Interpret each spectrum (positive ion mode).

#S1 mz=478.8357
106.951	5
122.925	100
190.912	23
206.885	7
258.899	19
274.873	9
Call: Likely inorganic or metal-containing ion. Confidence 0.80. Eluted at 1.8 min.

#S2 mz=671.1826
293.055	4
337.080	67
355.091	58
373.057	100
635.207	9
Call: Likely siloxane background ion. A better scan would help confirm this. Confidence 0.83. Eluted at 1.9 min.

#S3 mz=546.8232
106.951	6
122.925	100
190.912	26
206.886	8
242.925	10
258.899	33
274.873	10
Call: Likely inorganic or metal-containing ion. Confidence 0.80. Eluted at 1.8 min.

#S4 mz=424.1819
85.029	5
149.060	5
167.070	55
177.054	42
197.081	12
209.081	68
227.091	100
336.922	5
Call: Tentatively COc1cc(C(O)C(CO)OC2OC(CO)C(O)C(O)C2O)cc(OC)c1O or a related isomer (C17H26O11, [M+NH4]+). Confidence 0.51. Eluted at 1.9 min.
Possible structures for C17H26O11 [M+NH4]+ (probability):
- 0.15 COc1cc(C(O)C(O)CO)cc(OC)c1OC1OC(CO)C(O)C(O)C1O
- 0.13 COc1cc(C(O)C(CO)OC2OC(CO)C(O)C(O)C2O)cc(OC)c1O
- 0.12 COc1cc(C(OC2OC(CO)C(O)C(O)C2O)C(O)CO)cc(OC)c1O
- 0.03 COc1cc(C(O)C(O)COC2OC(CO)C(O)C(O)C2O)cc(OC)c1O
- 0.57 something else
Fragment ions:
- 85.029: C4H5O2+
- 149.060: C9H9O2+
- 167.070: C9H11O3+
- 177.054: C10H9O3+
- 197.081: C10H13O4+
- 209.081: C11H13O4+
- 227.091: C11H15O5+

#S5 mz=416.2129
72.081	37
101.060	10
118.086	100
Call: Formula candidates: C16H34NO11+ (84% of fragment height). Small ions: 118.086 C5H12NO2+, 101.060 C5H9O2+, 72.081 C4H10N+. Eluted at 1.9 min.

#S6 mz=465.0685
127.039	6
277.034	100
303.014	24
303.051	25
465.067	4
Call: Tentatively O=C1OCC2OC(O)C(OC(=O)c3cc(O)c(O)c(O)c3-c3c1cc(O)c(O)c3O)C(O)C2O or a related isomer (C20H18O14, [M+H-H2O]+). Likely class: Tannins. Confidence 0.51. Eluted at 1.9 min.
Possible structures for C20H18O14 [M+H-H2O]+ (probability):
- 0.05 O=C1OCC2OC(O)C(O)C(OC(=O)c3cc(O)c(O)c(O)c3-c3c1cc(O)c(O)c3O)C2O
- 0.04 O=C1OCC2OC(O)C(OC(=O)c3cc(O)c(O)c(O)c3-c3c1cc(O)c(O)c3O)C(O)C2O
- 0.04 O=C1OC2C(O)OC(CO)C(O)C2OC(=O)c2cc(O)c(O)c(O)c2-c2c1cc(O)c(O)c2O
- 0.04 O=CC(O)C1OC(=O)c2cc(O)c(O)c(O)c2-c2c(cc(O)c(O)c2O)C(=O)OCC(O)C1O
- 0.04 O=C1OCC2OC(O)C(O)C(O)C2OC(=O)c2cc(O)c(O)c(O)c2-c2c1cc(O)c(O)c2O
- 0.79 something else
Fragment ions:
- 127.039: C6H7O3+
- 277.034: C13H9O7+
- 303.051: C15H11O7+
- 465.067: C20H17O13+ (precursor)

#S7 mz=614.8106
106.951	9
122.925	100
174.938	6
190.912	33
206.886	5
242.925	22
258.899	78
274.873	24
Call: Likely inorganic or metal-containing ion. Confidence 0.80. Eluted at 1.8 min.

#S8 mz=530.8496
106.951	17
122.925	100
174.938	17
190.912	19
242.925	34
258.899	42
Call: Likely inorganic or metal-containing ion. Confidence 0.80. Eluted at 1.8 min.

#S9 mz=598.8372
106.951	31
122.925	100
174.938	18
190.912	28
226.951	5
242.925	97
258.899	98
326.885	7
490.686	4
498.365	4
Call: Likely inorganic or metal-containing ion. Confidence 0.80. Eluted at 1.8 min.

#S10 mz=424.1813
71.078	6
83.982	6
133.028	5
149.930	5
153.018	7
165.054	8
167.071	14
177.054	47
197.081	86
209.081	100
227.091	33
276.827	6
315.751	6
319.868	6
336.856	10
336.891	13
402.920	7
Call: Ion C17H30NO11+, likely [M+NH4]+ of C17H26O11; structure open. Confidence 0.97. Eluted at 2.3 min.
Possible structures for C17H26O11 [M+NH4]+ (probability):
- 0.10 COc1cc(C(O)C(O)CO)cc(OC)c1OC1OC(CO)C(O)C(O)C1O
- 0.90 something else
Fragment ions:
- 133.028: C8H5O2+
- 153.018: C7H5O4+
- 165.054: C9H9O3+
- 167.071: C9H11O3+
- 177.054: C10H9O3+
- 197.081: C10H13O4+
- 209.081: C11H13O4+
- 227.091: C11H15O5+

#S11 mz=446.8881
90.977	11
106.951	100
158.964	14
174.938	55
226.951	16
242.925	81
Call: Likely inorganic or metal-containing ion. Confidence 0.80. Eluted at 1.8 min.

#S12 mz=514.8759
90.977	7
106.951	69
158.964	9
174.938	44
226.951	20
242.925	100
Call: Likely inorganic or metal-containing ion. Confidence 0.80. Eluted at 1.8 min.

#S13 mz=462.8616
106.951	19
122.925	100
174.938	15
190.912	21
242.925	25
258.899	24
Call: Likely inorganic or metal-containing ion. Confidence 0.80. Eluted at 1.8 min.

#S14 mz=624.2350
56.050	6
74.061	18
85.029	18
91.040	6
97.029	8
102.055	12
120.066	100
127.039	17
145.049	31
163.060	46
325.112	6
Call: Ion formula probably C22H42NO19+. This ion alone may not settle the call. Confidence 0.77. Eluted at 1.8 min.
Fragment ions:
- 56.050: C3H6N+
- 74.061: C3H8NO+
- 85.029: C4H5O2+
- 91.040: C3H7O3+
- 97.029: C5H5O2+
- 102.055: C4H8NO2+
- 120.066: C4H10NO3+
- 127.039: C6H7O3+
- 145.049: C6H9O4+
- 163.060: C6H11O5+
- 325.112: C12H21O10+

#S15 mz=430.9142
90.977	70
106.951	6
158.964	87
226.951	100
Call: Likely inorganic or metal-containing ion. Confidence 0.80. Eluted at 1.8 min.

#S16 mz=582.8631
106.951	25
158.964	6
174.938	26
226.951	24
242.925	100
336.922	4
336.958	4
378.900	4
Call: Likely inorganic or metal-containing ion. Confidence 0.80. Eluted at 1.8 min.

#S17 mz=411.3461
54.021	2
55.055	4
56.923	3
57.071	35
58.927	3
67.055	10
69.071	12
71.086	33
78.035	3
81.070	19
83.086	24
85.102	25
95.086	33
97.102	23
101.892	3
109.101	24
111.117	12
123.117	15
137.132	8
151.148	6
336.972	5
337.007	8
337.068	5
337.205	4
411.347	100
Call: Ion C25H47O4+, likely [M+H-H2O]+ of C25H48O5; structure open. Likely class: Glycerolipids. Confidence 0.81. Eluted at 0.6 min.
Fragment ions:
- 55.055: C4H7+
- 57.071: C4H9+
- 67.055: C5H7+
- 69.071: C5H9+
- 71.086: C5H11+
- 81.070: C6H9+
- 83.086: C6H11+
- 85.102: C6H13+
- 95.086: C7H11+
- 97.102: C7H13+
- 109.101: C8H13+
- 111.117: C8H15+
- 123.117: C9H15+
- 137.132: C10H17+
- 151.148: C11H19+
- 411.347: C25H47O4+ (precursor)

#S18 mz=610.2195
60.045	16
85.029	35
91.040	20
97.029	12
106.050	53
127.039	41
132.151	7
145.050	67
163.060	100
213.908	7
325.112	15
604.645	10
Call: Ion formula probably C21H40NO19+. This ion alone may not settle the call. Confidence 0.52. Eluted at 1.8 min.
Fragment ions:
- 60.045: C2H6NO+
- 85.029: C4H5O2+
- 91.040: C3H7O3+
- 97.029: C5H5O2+
- 106.050: C3H8NO3+
- 127.039: C6H7O3+
- 145.050: C6H9O4+
- 163.060: C6H11O5+
- 325.112: C12H21O10+

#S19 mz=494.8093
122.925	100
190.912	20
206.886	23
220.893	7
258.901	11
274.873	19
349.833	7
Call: Likely inorganic or metal-containing ion. Confidence 0.80. Eluted at 1.8 min.

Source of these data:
Source: Euphorbia
MS platform: Orbitrap Fusion
Study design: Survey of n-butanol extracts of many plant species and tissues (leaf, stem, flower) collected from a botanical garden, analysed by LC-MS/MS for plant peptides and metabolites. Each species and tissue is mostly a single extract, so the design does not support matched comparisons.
Material: leaf
Setting: botanical garden, adult live plants
Project: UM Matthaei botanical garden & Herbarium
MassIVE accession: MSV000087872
